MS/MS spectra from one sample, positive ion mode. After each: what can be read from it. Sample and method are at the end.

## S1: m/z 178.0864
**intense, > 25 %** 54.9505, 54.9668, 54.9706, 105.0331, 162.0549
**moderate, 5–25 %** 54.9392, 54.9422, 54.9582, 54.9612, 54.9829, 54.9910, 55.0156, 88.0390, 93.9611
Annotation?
C10H12NO2+; most likely C10H11NO2 as [M+H]+. No structure assigned. Much of the strong signal is not assigned to this ion. tR 2.0 min.

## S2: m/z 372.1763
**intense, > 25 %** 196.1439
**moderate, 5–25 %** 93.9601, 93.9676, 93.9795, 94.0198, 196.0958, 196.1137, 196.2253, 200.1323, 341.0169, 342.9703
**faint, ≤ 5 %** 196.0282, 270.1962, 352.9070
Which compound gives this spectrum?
Best ion formula, uncertain: C16H26N3O7+. tR 2.4 min.
Peak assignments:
- 196.1439: C10H18N3O+
- 196.0958: C10H14NO3+

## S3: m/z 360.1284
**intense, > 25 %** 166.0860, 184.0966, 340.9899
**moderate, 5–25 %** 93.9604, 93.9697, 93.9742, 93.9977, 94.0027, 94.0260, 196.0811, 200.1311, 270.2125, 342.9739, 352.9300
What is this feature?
Best ion formula, uncertain: C15H22NO9+. Much of the strong signal is not assigned to this ion. tR 2.1 min.

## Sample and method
Organism: Homo sapiens
Mass spectrometer: LTQ Orbitrap
Sample metadata: method: positive ionization, DDA, LTQ Orbitrap; material: urine; treatment: bilberry (Vaccinium myrtillus) supplement; time: 48 h
Title: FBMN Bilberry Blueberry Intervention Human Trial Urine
